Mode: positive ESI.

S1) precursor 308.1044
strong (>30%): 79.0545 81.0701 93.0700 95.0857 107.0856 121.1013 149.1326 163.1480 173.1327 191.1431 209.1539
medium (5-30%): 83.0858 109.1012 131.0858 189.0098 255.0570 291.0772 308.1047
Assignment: Neutral losses: NH3 to 291.0772. Tentative formulas, best first: C15H19NO4P+ 0.77. If C15H19NO4P+: peaks explained: 191.1431 C13H19O+, 173.1327 C13H17+, 163.1480 C12H19+, 149.1326 C11H17+, 131.0858 C10H11+, 121.1013 C9H13+, 109.1012 C8H13+, 107.0856 C8H11+, 95.0857 C7H11+, 93.0700 C7H9+, 83.0858 C6H11+, 81.0701 C6H9+, 79.0545 C6H7+. Retention time: 8.1 min.

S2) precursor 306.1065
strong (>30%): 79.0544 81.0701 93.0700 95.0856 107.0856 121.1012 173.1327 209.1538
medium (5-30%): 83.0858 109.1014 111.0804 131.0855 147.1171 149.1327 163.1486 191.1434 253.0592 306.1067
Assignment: C13H25BrNO2+; most likely C13H21BrO2 as [M+NH4]+. No structure assigned. Estimated probability 0.72. Retention time: 8.1 min.
Peaks: 79.0544 = C6H7+; 81.0701 = C6H9+; 83.0858 = C6H11+; 93.0700 = C7H9+; 95.0856 = C7H11+; 107.0856 = C8H11+ (C5H14BrNO2 lost); 109.1014 = C8H13+ (C5H12BrNO2 lost); 111.0804 = C7H11O+ (C6H14BrNO lost); 121.1012 = C9H13+ (C4H12BrNO2 lost); 131.0855 = C10H11+ (C3H14BrNO2 lost); 147.1171 = C11H15+ (C2H10BrNO2 lost); 149.1327 = C11H17+ (C2H8BrNO2 lost); 163.1486 = C12H19+ (CH6BrNO2 lost); 253.0592 = C13H18Br+ (2 H2O + NH3 lost); 306.1067 = C13H25BrNO2+ (precursor)

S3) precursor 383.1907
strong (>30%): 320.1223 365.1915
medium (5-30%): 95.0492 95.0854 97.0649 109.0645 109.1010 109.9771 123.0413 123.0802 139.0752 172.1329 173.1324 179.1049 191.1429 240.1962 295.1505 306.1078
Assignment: Low-mass fragments fit 173.1324 C13H17+, 109.1010 C8H13+, 97.0649 C6H9O+, 95.0854 C7H11+, 95.0492 C6H7O+. Retention time: 8.1 min.

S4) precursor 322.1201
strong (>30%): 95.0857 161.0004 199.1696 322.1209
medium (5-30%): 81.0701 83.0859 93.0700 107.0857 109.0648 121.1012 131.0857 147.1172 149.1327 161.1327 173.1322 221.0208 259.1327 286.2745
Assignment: Low-mass fragments fit 173.1322 C13H17+, 161.1327 C12H17+, 149.1327 C11H17+, 147.1172 C11H15+, 131.0857 C10H11+, 121.1012 C9H13+, 109.0648 C7H9O+, 107.0857 C8H11+, 95.0857 C7H11+, 93.0700 C7H9+, 83.0859 C6H11+, 81.0701 C6H9+. Retention time: 8.1 min.

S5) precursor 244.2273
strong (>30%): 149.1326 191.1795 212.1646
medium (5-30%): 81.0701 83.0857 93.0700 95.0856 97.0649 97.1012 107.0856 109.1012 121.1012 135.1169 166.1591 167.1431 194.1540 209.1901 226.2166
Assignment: Ion formula C14H30NO2+; adduct and structure open. Estimated probability 0.97. Retention time: 8.1 min.
Peaks: 81.0701 = C6H9+ (C8H21NO2 lost); 83.0857 = C6H11+ (C8H19NO2 lost); 93.0700 = C7H9+ (C7H21NO2 lost); 95.0856 = C7H11+ (C7H19NO2 lost); 97.0649 = C6H9O+ (C8H21NO lost); 97.1012 = C7H13+ (C7H17NO2 lost); 107.0856 = C8H11+ (C6H19NO2 lost); 109.1012 = C8H13+ (C6H17NO2 lost); 121.1012 = C9H13+ (C5H17NO2 lost); 149.1326 = C11H17+ (C3H13NO2 lost); 166.1591 = C11H20N+ (C3H10O2 lost); 167.1431 = C11H19O+ (C3H11NO lost); 191.1795 = C14H23+ (2 H2O + NH3 lost); 209.1901 = C14H25O+ (H2O + NH3 lost); 226.2166 = C14H28NO+ (H2O lost)

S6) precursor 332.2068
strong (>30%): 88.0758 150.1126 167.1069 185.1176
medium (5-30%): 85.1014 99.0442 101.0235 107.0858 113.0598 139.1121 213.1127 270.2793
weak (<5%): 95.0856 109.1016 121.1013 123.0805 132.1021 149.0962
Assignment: Best ion formula, uncertain: C16H30NO6+. Estimated probability 0.81. Retention time: 8.2 min.
Peaks: 85.1014 = C6H13+; 88.0758 = C4H10NO+; 99.0442 = C5H7O2+; 101.0235 = C4H5O3+; 107.0858 = C8H11+; 113.0598 = C6H9O2+; 132.1021 = C6H14NO2+; 139.1121 = C9H15O+ (C7H15NO5 lost); 150.1126 = C6H16NO3+ (C10H14O3 lost); 167.1069 = C10H15O2+ (C6H15NO4 lost); 185.1176 = C10H17O3+ (C6H13NO3 lost); 213.1127 = C11H17O4+ (C5H13NO2 lost)

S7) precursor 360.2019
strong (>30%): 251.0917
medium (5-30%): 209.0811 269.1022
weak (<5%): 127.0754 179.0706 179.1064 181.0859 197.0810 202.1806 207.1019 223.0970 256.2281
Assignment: Ion formula C17H30NO7+; adduct and structure open. A better scan would help confirm this. Much of the strong signal is not assigned to this ion. Retention time: 8.3 min.

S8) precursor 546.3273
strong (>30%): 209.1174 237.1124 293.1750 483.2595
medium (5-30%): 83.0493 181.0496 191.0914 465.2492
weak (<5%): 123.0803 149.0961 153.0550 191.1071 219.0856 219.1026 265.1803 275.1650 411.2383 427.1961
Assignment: Best ion formula, uncertain: C27H48NO10+. Estimated probability 0.54. Retention time: 8.3 min.
Peaks: 83.0493 = C5H7O+; 181.0496 = C9H9O4+; 191.0914 = C8H15O5+; 209.1174 = C12H17O3+; 219.1026 = C13H15O3+; 237.1124 = C13H17O4+; 265.1803 = C16H25O3+; 293.1750 = C17H25O4+; 411.2383 = C22H35O7+ (C5H13NO3 lost); 465.2492 = C25H37O8+ (C2H11NO2 lost); 483.2595 = C25H39O9+ (C2H9NO lost)

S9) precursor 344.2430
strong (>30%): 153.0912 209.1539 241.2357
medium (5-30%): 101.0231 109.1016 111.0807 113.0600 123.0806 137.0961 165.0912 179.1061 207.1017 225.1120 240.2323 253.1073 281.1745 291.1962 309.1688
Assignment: Ion formula C18H34NO5+; adduct and structure open. A better scan would help confirm this. Estimated probability 0.95. Retention time: 8.3 min.
Peaks: 101.0231 = C4H5O3+; 109.1016 = C8H13+; 111.0807 = C7H11O+; 113.0600 = C6H9O2+; 123.0806 = C8H11O+; 137.0961 = C9H13O+; 153.0912 = C9H13O2+ (C9H21NO3 lost); 165.0912 = C10H13O2+ (C8H21NO3 lost); 179.1061 = C11H15O2+ (C7H19NO3 lost); 209.1539 = C13H21O2+ (C5H13NO3 lost); 240.2323 = C15H30NO+ (C3H4O4 lost); 281.1745 = C16H25O4+ (C2H9NO lost); 291.1962 = C18H27O3+ (2 H2O + NH3 lost)

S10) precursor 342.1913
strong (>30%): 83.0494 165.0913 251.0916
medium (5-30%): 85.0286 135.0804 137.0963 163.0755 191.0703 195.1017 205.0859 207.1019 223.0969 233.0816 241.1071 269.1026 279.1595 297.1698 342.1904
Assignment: C17H28NO6+; most likely C17H24O6 as [M+NH4]+. No structure assigned. Estimated probability 0.92. Retention time: 8.4 min.
Peaks: 83.0494 = C5H7O+; 85.0286 = C4H5O2+; 135.0804 = C9H11O+; 137.0963 = C9H13O+; 163.0755 = C10H11O2+ (C7H17NO4 lost); 165.0913 = C10H13O2+ (C7H15NO4 lost); 195.1017 = C11H15O3+ (C6H13NO3 lost); 207.1019 = C12H15O3+ (C5H13NO3 lost); 223.0969 = C12H15O4+ (C5H13NO2 lost); 241.1071 = C12H17O5+ (C5H11NO lost); 269.1026 = C13H17O6+ (C4H11N lost); 279.1595 = C16H23O4+ (CH5NO2 lost); 297.1698 = C16H25O5+ (CH3NO lost); 342.1904 = C17H28NO6+ (precursor)

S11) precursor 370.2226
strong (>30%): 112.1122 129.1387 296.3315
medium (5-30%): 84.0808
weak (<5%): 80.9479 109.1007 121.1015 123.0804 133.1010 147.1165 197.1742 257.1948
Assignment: Ion formula C19H32NO6+; adduct and structure open. A better scan would help confirm this. Much of the strong signal is not assigned to this ion. Retention time: 8.4 min.

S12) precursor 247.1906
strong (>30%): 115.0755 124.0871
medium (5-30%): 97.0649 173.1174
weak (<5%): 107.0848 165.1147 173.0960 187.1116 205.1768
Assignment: Low-mass fragments fit 173.1174 C9H17O3+, 124.0871 C6H10N3+, 115.0755 C6H11O2+. Retention time: 8.4 min.

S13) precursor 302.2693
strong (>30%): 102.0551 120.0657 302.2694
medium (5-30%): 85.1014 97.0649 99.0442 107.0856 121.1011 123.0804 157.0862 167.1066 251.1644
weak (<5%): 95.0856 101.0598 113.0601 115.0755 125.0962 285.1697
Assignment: Likely CCCCCCCCCCCCCNC(C(=O)O)C(C)O or a close isomer (C17H35NO3, [M+H]+). Estimated probability 0.78. Retention time: 8.4 min.
Peaks: 85.1014 = C6H13+; 95.0856 = C7H11+; 97.0649 = C6H9O+; 99.0442 = C5H7O2+; 101.0598 = C5H9O2+; 102.0551 = C4H8NO2+; 107.0856 = C8H11+ (C9H25NO3 lost); 113.0601 = C6H9O2+ (C11H27NO lost); 115.0755 = C6H11O2+ (C11H25NO lost); 120.0657 = C4H10NO3+ (C13H26 lost); 121.1011 = C9H13+ (C8H23NO3 lost); 123.0804 = C8H11O+ (C9H25NO2 lost); 125.0962 = C8H13O+ (C9H23NO2 lost); 157.0862 = C8H13O3+ (C9H23N lost); 302.2694 = C17H36NO3+ (precursor)
Possible structures for C17H35NO3 [M+H]+ (probability): CCCCCCCCCCCCCNC(C(=O)O)C(C)O (0.35); other (0.65)

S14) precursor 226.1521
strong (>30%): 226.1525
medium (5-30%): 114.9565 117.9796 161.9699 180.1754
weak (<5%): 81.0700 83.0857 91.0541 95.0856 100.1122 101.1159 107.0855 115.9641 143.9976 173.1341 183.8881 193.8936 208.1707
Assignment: Ion formula C13H21O3+; adduct and structure open. What was isolated is the M+1 isotope of that ion. Retention time: 8.4 min.

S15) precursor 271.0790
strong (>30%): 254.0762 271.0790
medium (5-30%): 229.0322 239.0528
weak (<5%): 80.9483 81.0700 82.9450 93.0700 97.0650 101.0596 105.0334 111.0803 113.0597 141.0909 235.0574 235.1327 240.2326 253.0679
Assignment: Best ion formula, uncertain: C16H15O2S+. Estimated probability 0.68. Retention time: 8.4 min.
Peaks: 113.0597 = C6H9O2+ (C10H6S lost); 229.0322 = C13H9O2S+ (C3H6 lost); 239.0528 = C15H11OS+ (CH4O lost); 254.0762 = C16H14OS+•; 271.0790 = C16H15O2S+ (precursor)

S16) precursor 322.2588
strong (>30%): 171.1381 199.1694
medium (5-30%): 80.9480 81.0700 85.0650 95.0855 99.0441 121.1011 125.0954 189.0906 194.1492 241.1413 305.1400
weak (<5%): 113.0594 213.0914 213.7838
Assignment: Best ion formula, uncertain: C16H36NO5+. A better scan would help confirm this. Retention time: 8.5 min.

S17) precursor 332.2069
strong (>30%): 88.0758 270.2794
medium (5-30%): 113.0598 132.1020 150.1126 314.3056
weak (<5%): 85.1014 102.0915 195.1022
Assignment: Low-mass fragments fit 150.1126 C6H16NO3+, 132.1020 C6H14NO2+, 113.0598 C6H9O2+, 88.0758 C4H10NO+. Retention time: 8.5 min.

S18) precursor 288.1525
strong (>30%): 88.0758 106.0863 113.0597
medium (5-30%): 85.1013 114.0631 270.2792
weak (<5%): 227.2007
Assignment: Low-mass fragments fit 106.0863 C4H12NO2+, 88.0758 C4H10NO+, 85.1013 C6H13+. Retention time: 8.6 min.

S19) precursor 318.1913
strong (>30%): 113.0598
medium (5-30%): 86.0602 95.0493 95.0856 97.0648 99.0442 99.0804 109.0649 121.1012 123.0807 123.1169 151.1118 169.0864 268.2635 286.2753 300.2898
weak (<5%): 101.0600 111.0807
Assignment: Best ion formula, uncertain: C15H28NO6+. Estimated probability 0.59. Retention time: 8.6 min.
Peaks: 86.0602 = C4H8NO+; 95.0493 = C6H7O+; 95.0856 = C7H11+; 97.0648 = C6H9O+; 99.0442 = C5H7O2+; 99.0804 = C6H11O+; 101.0600 = C5H9O2+; 109.0649 = C7H9O+; 111.0807 = C7H11O+; 113.0598 = C6H9O2+; 121.1012 = C9H13+ (C6H15NO6 lost); 123.0807 = C8H11O+ (C7H17NO5 lost); 123.1169 = C9H15+ (C6H13NO6 lost); 151.1118 = C10H15O+ (C5H13NO5 lost); 169.0864 = C9H13O3+ (C6H15NO3 lost)

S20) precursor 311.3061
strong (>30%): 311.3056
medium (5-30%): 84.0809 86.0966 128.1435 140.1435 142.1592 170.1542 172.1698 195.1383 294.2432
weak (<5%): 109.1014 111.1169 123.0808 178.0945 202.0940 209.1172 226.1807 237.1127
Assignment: C19H39N2O+; most likely C19H38N2O as [M+H]+. No structure assigned. A better scan would help confirm this. Estimated probability 0.72. Retention time: 8.7 min.
Peaks: 84.0809 = C5H10N+; 86.0966 = C5H12N+; 109.1014 = C8H13+; 111.1169 = C8H15+; 123.0808 = C8H11O+ (C11H28N2 lost); 128.1435 = C8H18N+ (C11H21NO lost); 140.1435 = C9H18N+ (C10H21NO lost); 142.1592 = C9H20N+ (C10H19NO lost); 170.1542 = C10H20NO+ (C9H19N lost); 172.1698 = C10H22NO+ (C9H17N lost); 311.3056 = C19H39N2O+ (precursor)

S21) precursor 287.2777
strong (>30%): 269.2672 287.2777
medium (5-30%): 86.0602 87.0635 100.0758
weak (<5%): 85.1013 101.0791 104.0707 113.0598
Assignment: Best ion formula, uncertain: C17H36NO2+. What was isolated is the M+1 isotope of that ion. Retention time: 8.7 min.

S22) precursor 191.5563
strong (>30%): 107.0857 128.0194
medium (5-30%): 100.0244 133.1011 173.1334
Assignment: Unassigned. Retention time: 8.7 min.

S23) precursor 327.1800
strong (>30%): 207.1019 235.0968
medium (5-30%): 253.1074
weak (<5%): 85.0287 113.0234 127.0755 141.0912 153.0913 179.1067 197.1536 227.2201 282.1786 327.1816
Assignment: C17H27O6+; most likely C17H26O6 as [M+H]+. No structure assigned. Estimated probability 0.87. Retention time: 8.7 min.
Peaks: 197.1536 = C12H21O2+ (C5H6O4 lost); 207.1019 = C12H15O3+ (C5H12O3 lost); 253.1074 = C13H17O5+ (C4H10O lost); 327.1816 = C17H27O6+ (precursor)

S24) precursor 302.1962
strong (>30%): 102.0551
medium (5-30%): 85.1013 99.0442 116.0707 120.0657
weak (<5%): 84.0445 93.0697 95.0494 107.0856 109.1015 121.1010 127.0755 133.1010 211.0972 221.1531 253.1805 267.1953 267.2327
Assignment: C15H28NO5+; most likely C15H27NO5 as [M+H]+. No structure assigned. Estimated probability 0.74. Retention time: 8.8 min.
Peaks: 85.1013 = C6H13+; 99.0442 = C5H7O2+; 102.0551 = C4H8NO2+; 116.0707 = C5H10NO2+ (C10H18O3 lost); 120.0657 = C4H10NO3+ (C11H18O2 lost)
Possible structures for C15H27NO5 [M+H]+ (probability): Glu-C10:0, CCCCCCCCCC(=O)NC(CCC(=O)O)C(=O)O (0.18); Asp-C11:0, CCCCCCCCCCC(=O)NC(CC(=O)O)C(=O)O (in silico) (0.16); other (0.66)

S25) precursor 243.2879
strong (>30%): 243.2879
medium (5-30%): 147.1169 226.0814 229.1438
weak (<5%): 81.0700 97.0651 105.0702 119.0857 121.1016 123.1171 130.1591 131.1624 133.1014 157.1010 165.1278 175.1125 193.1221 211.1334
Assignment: Unassigned. Retention time: 8.8 min.

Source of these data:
Source given for the study: Ocean Environmental Samples
Instrument: Q Exactive
This injection: method: Q Exactive LC-MS
Study: 220420 PlumesBlooms EnvMetabOrbi
Tags: Ocean
